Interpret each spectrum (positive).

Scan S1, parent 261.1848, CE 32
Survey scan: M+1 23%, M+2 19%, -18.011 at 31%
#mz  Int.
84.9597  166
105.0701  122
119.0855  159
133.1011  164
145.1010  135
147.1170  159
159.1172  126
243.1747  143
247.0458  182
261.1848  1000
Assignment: The ion is C17H25O2+. RT = 590 s

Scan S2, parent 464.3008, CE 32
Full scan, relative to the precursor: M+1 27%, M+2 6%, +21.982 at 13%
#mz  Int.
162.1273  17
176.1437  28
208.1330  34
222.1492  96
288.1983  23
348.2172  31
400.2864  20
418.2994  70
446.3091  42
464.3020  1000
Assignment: Ion C26H42NO6+, likely [M+H]+ of C26H41NO6; structure open. RT = 588 s.
Peak formulas, by exact mass: 464.3020 C26H42NO6+ precursor | 400.2864 C25H38NO3+ loss of CH2O2 + H2O | 348.2172 C20H30NO4+ | 222.1492 C13H20NO2+ | 208.1330 C12H18NO2+ | 176.1437 C12H18N+ | 162.1273 C11H16N+

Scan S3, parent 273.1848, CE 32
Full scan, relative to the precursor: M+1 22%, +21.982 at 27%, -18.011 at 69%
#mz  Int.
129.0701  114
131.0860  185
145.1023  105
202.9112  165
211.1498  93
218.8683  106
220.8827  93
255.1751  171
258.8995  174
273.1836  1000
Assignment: The ion is C18H25O2+. This scan alone may not settle the call. RT = 582 s

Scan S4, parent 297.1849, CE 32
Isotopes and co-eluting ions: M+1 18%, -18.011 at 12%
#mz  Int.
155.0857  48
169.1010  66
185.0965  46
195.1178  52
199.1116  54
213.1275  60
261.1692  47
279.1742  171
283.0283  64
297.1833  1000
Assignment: Losses from the precursor: H2O to 279.1742. Low-mass fragments fit 169.1010 C13H13+, 155.0857 C12H11+. No formula scored well. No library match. RT = 583 s

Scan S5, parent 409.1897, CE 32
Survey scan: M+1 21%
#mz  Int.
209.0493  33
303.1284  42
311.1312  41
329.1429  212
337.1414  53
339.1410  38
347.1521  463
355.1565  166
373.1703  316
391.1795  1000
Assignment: Likely metal adduct ion. RT = 589 s

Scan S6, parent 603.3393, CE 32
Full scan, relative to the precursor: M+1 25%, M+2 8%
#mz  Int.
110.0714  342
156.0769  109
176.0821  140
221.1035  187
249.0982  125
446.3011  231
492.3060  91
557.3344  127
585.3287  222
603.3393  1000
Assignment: Ion formula probably C31H47N4O8+. RT = 584 s.
Peak formulas, by exact mass: 603.3393 C31H47N4O8+ precursor | 585.3287 C31H45N4O7+ loss of H2O | 557.3344 C30H45N4O6+ loss of CH2O2 | 492.3060 C26H42N3O6+ | 446.3011 C25H40N3O4+ | 249.0982 C11H13N4O3+ | 221.1035 C10H13N4O2+ | 176.0821 C9H10N3O+ | 156.0769 C6H10N3O2+ | 110.0714 C5H8N3+

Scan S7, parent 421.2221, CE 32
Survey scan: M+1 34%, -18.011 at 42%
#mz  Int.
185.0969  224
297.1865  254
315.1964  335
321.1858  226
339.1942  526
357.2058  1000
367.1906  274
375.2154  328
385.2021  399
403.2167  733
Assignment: Ion formula probably C23H33O7+. RT = 589 s.
Peak formulas, by exact mass: 385.2021 C23H29O5+ loss of 2 H2O | 367.1906 C23H27O4+ loss of 3 H2O | 357.2058 C22H29O4+ loss of CH2O2 + H2O | 321.1858 C22H25O2+ | 315.1964 C20H27O3+ | 185.0969 C13H13O+

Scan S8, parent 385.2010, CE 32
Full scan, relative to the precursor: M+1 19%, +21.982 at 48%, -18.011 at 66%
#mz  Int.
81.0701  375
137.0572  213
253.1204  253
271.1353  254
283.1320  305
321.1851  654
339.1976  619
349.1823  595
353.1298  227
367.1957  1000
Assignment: The ion is C23H29O5+. RT = 584 s

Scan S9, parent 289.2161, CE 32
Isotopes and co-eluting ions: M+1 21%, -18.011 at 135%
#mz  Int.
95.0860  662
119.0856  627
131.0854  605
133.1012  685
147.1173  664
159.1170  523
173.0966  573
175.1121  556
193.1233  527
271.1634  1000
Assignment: The ion is C19H29O2+. RT = 587 s.
Peak formulas, by exact mass: 193.1233 C12H17O2+ loss of C7H12 | 175.1121 C12H15O+ | 173.0966 C12H13O+ | 159.1170 C12H15+ | 147.1173 C11H15+ | 133.1012 C10H13+ | 131.0854 C10H11+ | 119.0856 C9H11+ | 95.0860 C7H11+

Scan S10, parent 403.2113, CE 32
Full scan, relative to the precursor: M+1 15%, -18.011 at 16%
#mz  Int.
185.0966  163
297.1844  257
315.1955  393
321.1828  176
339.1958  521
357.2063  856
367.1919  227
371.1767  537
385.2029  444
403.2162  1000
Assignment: Losses from the precursor: CH2O2 to 357.2063, CH2O2 + H2O to 339.1958. No formula scored well. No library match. RT = 590 s

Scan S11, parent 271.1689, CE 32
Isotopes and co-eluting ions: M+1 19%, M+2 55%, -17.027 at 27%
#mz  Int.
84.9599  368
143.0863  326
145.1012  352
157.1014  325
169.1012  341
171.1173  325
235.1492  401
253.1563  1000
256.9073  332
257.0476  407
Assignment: Losses from the precursor: 2 H2O to 235.1492. Low-mass fragments fit 171.1173 C13H15+, 169.1012 C13H13+, 157.1014 C12H13+, 145.1012 C11H13+, 143.0863 C11H11+. No formula scored well. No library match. RT = 582 s

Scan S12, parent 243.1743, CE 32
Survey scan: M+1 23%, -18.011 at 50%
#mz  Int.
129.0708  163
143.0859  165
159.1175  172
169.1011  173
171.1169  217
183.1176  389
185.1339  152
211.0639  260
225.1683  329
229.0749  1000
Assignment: Low-mass fragments fit 171.1169 C13H15+, 169.1011 C13H13+, 159.1175 C12H15+, 143.0859 C11H11+. No formula scored well. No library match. RT = 588 s

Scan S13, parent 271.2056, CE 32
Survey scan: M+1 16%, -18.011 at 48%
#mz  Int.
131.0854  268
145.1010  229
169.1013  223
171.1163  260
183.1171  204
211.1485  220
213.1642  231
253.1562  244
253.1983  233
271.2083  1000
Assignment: Low-mass fragments fit 169.1013 C13H13+, 145.1010 C11H13+, 131.0854 C10H11+. No formula scored well. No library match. RT = 587 s

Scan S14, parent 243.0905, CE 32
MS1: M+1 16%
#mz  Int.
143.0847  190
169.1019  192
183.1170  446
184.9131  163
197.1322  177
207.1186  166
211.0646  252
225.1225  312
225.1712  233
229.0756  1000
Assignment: Losses from the precursor: CH4O to 211.0646. Low-mass fragments fit 169.1019 C13H13+. No formula scored well. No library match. RT = 584 s

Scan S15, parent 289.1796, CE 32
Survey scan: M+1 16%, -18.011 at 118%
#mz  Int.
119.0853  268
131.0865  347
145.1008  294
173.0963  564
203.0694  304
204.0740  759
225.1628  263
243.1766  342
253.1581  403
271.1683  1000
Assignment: The ion is C18H25O3+. RT = 588 s.
Peak formulas, by exact mass: 253.1581 C18H21O+ loss of 2 H2O | 203.0694 C12H11O3+ loss of C6H14 | 173.0963 C12H13O+ | 145.1008 C11H13+ | 131.0865 C10H11+ | 119.0853 C9H11+
Chance of each structure: CCC1OC(=O)CCCCC=CCC#CC2C1CC1OC12 as [M+H]+, p=0.08 | CCC=CCC1C(=O)C=CC1CC#CCCCCC(=O)O as [M+H]+, p=0.06 | CCC(O)C=CC1C(=O)C=CC1CC=CCCCCC(=O)O as [M+H-H2O]+, p=0.06 | something else, p=0.80

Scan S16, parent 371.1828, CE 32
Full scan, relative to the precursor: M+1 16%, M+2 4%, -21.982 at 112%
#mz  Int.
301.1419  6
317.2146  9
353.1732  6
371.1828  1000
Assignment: Ion formula probably C20H28NaO5+. This scan alone may not settle the call. RT = 589 s.
Peak formulas, by exact mass: 371.1828 C20H28NaO5+ precursor | 353.1732 C20H26NaO4+ loss of H2O | 301.1419 C16H22NaO4+ loss of C4H6O

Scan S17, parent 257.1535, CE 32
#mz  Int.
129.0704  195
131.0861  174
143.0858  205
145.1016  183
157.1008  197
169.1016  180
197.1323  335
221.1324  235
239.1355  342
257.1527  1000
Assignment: The ion is C17H21O2+. The spectrum may be mixed. RT = 587 s.
Peak formulas, by exact mass: 257.1527 C17H21O2+ precursor | 221.1324 C17H17+ loss of 2 H2O | 197.1323 C15H17+ loss of C2H4O2 | 169.1016 C13H13+ loss of C4H8O2 | 157.1008 C12H13+ | 145.1016 C11H13+ | 143.0858 C11H11+ | 131.0861 C10H11+ | 129.0704 C10H9+

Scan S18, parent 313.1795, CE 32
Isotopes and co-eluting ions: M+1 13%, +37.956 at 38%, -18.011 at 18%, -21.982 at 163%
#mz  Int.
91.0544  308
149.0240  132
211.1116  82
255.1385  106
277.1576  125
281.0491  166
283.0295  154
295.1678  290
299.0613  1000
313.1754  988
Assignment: Losses from the precursor: 2 H2O to 277.1576. Low-mass fragments fit 91.0544 C7H7+. No formula scored well. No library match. RT = 586 s

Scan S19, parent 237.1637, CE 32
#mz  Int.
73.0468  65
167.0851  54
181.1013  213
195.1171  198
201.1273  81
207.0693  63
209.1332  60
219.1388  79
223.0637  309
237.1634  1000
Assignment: The ion is C18H21+. Possibly formed in the source. The spectrum may be mixed. RT = 587 s.
Peak formulas, by exact mass: 237.1634 C18H21+ precursor | 209.1332 C16H17+ loss of C2H4 | 195.1171 C15H15+ loss of C3H6 | 181.1013 C14H13+ loss of C4H8 | 167.0851 C13H11+ loss of C5H10

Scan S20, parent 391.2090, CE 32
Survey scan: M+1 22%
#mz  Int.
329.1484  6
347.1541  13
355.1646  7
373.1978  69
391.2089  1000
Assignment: Ion formula probably C20H32NaO6+. RT = 585 s.
Peak formulas, by exact mass: 391.2089 C20H32NaO6+ precursor | 373.1978 C20H30NaO5+ loss of H2O

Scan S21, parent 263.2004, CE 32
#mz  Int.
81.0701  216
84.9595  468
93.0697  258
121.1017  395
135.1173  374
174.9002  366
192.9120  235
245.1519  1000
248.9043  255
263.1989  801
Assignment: Low-mass fragments fit 135.1173 C10H15+, 121.1017 C9H13+, 93.0697 C7H9+, 81.0701 C6H9+. No formula scored well. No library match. The spectrum may be mixed. RT = 590 s

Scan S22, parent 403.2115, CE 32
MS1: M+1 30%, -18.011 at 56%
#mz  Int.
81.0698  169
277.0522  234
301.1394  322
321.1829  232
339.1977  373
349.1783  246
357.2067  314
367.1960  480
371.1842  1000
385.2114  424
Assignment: The ion is C23H31O6+. RT = 584 s

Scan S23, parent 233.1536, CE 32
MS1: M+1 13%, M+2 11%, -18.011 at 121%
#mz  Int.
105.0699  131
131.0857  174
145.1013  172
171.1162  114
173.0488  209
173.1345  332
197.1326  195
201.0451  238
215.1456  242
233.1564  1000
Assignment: Losses from the precursor: 2 H2O to 197.1326. Low-mass fragments fit 145.1013 C11H13+, 131.0857 C10H11+, 105.0699 C8H9+. No formula scored well. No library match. RT = 587 s

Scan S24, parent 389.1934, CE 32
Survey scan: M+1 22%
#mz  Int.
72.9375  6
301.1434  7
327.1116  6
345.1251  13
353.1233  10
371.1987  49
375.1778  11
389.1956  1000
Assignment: Ion formula probably C20H30NaO6+. This scan alone may not settle the call. RT = 585 s

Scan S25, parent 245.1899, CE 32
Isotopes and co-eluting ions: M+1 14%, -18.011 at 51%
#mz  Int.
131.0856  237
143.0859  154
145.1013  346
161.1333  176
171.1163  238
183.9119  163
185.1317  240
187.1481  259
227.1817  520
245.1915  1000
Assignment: Low-mass fragments fit 171.1163 C13H15+, 145.1013 C11H13+, 143.0859 C11H11+, 131.0856 C10H11+. No formula scored well. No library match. RT = 587 s

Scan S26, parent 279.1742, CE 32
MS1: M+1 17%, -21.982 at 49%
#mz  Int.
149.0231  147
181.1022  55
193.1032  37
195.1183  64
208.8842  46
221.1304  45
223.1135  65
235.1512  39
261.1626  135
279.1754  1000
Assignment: The ion is C20H23O+. Another ion of the same compound would help confirm this. RT = 588 s

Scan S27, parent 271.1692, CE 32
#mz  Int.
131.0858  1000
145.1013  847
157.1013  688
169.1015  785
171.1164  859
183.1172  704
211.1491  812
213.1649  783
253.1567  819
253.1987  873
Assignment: Losses from the precursor: C2H4O2 to 211.1491. Low-mass fragments fit 171.1164 C13H15+, 169.1015 C13H13+, 157.1013 C12H13+, 145.1013 C11H13+, 131.0858 C10H11+. No formula scored well. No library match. The spectrum may be mixed. RT = 587 s

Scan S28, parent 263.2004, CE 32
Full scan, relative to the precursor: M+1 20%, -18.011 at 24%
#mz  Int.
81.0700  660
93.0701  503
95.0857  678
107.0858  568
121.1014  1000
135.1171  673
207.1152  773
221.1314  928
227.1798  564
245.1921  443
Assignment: Tentatively the lipid FA 17:3;O (C17H28O3, [M+H-H2O]+). RT = 585 s.
Peak formulas, by exact mass: 227.1798 C17H23+ loss of 2 H2O | 135.1171 C10H15+ | 121.1014 C9H13+ | 107.0858 C8H11+ | 95.0857 C7H11+ | 93.0701 C7H9+ | 81.0700 C6H9+

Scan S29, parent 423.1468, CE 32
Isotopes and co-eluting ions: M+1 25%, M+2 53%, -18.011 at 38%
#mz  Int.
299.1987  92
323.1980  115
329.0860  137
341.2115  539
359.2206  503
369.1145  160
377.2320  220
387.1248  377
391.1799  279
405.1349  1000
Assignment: Losses from the precursor: 2 H2O to 387.1248, 3 H2O to 369.1145. No formula scored well. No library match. RT = 588 s

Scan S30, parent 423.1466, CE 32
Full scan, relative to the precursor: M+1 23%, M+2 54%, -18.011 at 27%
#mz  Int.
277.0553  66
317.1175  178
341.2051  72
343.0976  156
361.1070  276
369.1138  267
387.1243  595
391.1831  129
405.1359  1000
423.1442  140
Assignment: Losses from the precursor: H2O to 405.1359. Tentative formulas, best first: C19H21F2N4O5+ 0.10. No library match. RT = 584 s

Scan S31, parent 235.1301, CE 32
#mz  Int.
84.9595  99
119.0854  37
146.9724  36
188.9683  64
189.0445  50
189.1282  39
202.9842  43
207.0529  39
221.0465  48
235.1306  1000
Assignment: Ion formula probably C12H20NaO3+. Another ion of the same compound would help confirm this. The spectrum may be mixed. RT = 581 s

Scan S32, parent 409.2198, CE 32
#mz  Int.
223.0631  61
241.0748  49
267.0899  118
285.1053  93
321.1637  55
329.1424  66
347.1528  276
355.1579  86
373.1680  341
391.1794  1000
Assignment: Ion formula probably C20H34NaO7+. Another ion of the same compound would help confirm this. The spectrum may be mixed. RT = 590 s

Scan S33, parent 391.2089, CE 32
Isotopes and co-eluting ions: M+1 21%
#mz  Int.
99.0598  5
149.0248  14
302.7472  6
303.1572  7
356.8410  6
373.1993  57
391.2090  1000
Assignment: The ion is C20H32NaO6+. This scan alone may not settle the call. RT = 589 s.
Peak formulas, by exact mass: 391.2090 C20H32NaO6+ precursor | 373.1993 C20H30NaO5+ loss of H2O | 303.1572 C16H24NaO4+ loss of C4H8O2

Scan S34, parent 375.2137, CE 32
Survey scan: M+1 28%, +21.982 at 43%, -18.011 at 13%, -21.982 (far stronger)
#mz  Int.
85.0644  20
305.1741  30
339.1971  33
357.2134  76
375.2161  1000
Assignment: The ion is C20H32NaO5+. Another ion of the same compound would help confirm this. RT = 589 s

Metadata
Source: Homo sapiens
Instrument: Thermo Q Exactive HF-X Orbitrap
Preparation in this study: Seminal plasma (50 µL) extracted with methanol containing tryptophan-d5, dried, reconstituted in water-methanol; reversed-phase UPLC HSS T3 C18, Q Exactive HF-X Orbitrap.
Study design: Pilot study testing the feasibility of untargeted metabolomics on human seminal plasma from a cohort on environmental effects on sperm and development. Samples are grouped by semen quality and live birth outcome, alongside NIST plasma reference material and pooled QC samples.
Clinical group: normal semen quality
Material: seminal plasma
Birth outcome: Live birth
Run details: seminal quality: NSQ
Dataset: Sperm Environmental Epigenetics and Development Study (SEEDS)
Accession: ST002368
